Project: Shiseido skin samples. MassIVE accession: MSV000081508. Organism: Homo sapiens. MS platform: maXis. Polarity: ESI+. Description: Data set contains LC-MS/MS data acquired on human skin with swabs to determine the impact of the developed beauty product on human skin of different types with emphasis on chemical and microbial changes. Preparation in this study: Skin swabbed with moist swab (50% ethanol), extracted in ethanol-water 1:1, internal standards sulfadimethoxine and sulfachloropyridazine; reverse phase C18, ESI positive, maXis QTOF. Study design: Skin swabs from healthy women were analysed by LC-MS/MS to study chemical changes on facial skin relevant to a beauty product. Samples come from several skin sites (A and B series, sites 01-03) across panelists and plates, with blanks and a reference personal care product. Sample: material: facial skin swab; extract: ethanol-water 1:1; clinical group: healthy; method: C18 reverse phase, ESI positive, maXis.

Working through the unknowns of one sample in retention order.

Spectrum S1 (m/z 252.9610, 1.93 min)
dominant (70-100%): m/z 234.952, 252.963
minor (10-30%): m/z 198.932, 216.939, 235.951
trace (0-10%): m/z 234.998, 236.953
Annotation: Reads as inorganic or metal-containing ion.

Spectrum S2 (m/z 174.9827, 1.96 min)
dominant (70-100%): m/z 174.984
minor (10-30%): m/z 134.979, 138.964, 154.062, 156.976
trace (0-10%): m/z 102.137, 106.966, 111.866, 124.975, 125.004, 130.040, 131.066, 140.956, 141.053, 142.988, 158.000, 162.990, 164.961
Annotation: Reads as inorganic or metal-containing ion. A better scan would help confirm this.

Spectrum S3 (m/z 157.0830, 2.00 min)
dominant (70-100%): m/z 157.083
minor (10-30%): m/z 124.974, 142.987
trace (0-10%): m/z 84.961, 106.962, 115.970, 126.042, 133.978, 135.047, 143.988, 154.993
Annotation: Best ion formula, uncertain: C6H14NaO3+. A better scan would help confirm this.

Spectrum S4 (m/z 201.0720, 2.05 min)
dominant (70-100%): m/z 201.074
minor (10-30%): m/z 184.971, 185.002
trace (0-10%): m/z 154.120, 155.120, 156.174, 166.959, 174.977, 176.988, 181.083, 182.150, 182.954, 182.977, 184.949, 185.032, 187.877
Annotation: Reads as inorganic or metal-containing ion. A better scan would help confirm this.

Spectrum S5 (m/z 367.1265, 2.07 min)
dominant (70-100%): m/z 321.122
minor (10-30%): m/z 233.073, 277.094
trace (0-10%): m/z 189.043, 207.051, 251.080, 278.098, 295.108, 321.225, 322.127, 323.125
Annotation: Precursor loses CH2O2 to 321.122. Ranked ion formulas (unconfirmed): C18H18F3N2O3+, score 0.18. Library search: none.

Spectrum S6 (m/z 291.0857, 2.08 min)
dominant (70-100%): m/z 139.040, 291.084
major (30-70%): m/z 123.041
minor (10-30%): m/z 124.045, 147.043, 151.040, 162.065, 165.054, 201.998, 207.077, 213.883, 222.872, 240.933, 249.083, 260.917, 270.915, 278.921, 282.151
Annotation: Ion C15H15O6+, likely [M+H]+ of C15H14O6; structure open. Much of the strong signal is not assigned to this ion.

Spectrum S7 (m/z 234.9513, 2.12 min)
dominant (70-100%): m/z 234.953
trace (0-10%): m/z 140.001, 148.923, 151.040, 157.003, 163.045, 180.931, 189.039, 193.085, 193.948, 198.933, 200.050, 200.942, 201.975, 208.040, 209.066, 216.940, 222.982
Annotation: Reads as inorganic or metal-containing ion. A better scan would help confirm this.

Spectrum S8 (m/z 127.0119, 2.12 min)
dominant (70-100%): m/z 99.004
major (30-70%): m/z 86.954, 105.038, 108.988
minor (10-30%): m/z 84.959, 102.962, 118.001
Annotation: Reads as inorganic or metal-containing ion. A better scan would help confirm this.

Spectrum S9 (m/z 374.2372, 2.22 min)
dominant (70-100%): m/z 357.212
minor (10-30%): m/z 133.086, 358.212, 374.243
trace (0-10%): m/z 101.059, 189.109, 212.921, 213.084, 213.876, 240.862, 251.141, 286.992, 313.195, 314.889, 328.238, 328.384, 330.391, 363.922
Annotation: Ion C15H36NO9+, likely [M+NH4]+ of C15H32O9; structure open. Class: Glycerolipids. A better scan would help confirm this.
Candidates for C15H32O9 [M+NH4]+, with the chance of each: OCCOCCOCCOCCOCC(O)COCCOCCO (in silico), p=5% | 1,3-bis[2-[2-(2-hydroxyethoxy)ethoxy]ethoxy]propan-2-ol, OCCOCCOCCOCC(O)COCCOCCOCCO, p=5% | OCCOCCOCCOCCOCCOCC(O)COCCO (in silico), p=3% | other, p=87%
Annotated peaks: 101.059 = C5H9O2+ | 133.086 = C6H13O3+ | 357.212 = C15H33O9+ (NH3 lost) | 374.243 = C15H36NO9+ precursor

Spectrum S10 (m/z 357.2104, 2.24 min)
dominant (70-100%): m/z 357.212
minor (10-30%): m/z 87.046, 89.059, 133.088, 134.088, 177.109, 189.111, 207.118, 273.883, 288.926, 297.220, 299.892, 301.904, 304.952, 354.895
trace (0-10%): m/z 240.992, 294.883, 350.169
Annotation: Best ion formula, uncertain: C15H33O9+. A better scan would help confirm this. Much of the strong signal is not assigned to this ion.

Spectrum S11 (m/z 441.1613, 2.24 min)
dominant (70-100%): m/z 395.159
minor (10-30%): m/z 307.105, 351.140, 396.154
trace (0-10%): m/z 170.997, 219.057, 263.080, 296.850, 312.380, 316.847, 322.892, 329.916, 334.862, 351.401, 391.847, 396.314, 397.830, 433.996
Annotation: Precursor loses CH2O2 to 395.159. Ranked ion formulas (unconfirmed): C22H25N4O4S+, score 0.10. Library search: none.

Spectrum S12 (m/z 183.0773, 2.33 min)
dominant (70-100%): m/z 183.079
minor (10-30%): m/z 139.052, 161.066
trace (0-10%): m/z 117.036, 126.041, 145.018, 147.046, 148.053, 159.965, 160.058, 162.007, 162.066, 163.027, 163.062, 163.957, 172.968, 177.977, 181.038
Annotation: Reads as inorganic or metal-containing ion. A better scan would help confirm this.

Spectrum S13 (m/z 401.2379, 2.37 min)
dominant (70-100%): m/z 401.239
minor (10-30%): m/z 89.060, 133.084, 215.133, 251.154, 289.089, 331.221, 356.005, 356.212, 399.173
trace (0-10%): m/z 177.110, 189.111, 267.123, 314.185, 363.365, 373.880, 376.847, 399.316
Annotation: Best ion formula, uncertain: C17H37O10+. A better scan would help confirm this.

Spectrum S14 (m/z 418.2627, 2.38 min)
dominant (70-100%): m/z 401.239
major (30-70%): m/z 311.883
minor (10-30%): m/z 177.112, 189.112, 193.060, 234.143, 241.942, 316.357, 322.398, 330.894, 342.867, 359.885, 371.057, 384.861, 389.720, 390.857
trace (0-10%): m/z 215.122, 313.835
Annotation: Best ion formula, uncertain: C17H40NO10+. A better scan would help confirm this. Much of the strong signal is not assigned to this ion.

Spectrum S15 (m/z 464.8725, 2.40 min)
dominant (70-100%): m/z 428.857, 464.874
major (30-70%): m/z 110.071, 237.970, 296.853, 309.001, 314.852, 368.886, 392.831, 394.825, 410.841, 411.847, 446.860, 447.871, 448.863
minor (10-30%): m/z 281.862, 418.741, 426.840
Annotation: Precursor loses H2O to 446.860, 3 H2O to 410.841. Formula: undetermined. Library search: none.

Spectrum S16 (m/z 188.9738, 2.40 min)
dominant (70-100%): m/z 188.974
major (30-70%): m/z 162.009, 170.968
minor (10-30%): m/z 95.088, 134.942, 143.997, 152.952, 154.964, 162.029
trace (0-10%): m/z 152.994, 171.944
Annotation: Reads as inorganic or metal-containing ion.

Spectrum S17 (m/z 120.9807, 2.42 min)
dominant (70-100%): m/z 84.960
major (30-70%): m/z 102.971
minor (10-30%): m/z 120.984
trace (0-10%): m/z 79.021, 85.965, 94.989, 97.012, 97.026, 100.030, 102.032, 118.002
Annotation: Reads as inorganic or metal-containing ion. A better scan would help confirm this.

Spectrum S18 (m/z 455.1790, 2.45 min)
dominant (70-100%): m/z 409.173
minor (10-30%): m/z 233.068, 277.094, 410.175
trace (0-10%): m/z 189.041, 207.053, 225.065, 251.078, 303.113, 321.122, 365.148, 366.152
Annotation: Reads as metal adduct ion.

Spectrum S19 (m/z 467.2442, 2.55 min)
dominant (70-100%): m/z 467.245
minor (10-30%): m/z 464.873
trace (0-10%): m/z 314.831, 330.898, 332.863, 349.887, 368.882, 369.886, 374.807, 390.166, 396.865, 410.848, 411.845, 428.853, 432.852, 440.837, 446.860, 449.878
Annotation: Best ion formula, uncertain: C19H40NaO11+. This ion alone may not settle the call.

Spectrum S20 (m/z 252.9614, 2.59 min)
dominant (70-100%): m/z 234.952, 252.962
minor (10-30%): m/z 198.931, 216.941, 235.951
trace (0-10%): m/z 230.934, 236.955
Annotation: Reads as inorganic or metal-containing ion.

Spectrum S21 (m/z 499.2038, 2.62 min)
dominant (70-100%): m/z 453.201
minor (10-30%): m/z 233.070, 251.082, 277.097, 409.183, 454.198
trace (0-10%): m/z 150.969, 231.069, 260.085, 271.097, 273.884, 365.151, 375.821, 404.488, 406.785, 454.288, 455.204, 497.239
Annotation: Precursor loses CH2O2 to 453.201. Ranked ion formulas (unconfirmed): C26H31N2O8+, score 0.12. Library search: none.

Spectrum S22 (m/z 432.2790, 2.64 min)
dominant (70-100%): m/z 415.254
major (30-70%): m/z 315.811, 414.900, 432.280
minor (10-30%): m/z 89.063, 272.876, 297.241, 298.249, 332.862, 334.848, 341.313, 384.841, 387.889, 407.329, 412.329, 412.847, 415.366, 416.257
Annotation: Best ion formula, uncertain: C18H42NO10+. A better scan would help confirm this. Much of the strong signal is not assigned to this ion.

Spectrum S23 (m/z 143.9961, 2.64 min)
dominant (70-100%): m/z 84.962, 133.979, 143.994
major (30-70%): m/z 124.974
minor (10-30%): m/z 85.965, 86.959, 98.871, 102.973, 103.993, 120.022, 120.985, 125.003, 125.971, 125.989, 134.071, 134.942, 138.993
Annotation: Reads as inorganic or metal-containing ion. A better scan would help confirm this.

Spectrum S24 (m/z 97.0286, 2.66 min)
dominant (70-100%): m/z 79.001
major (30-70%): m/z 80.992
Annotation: Best ion formula, uncertain: C5H5O2+. May be an in-source fragment.

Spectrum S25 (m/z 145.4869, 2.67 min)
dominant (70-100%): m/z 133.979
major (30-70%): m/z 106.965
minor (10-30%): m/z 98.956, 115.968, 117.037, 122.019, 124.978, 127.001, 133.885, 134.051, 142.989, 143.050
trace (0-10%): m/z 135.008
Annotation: Reads as inorganic or metal-containing ion.
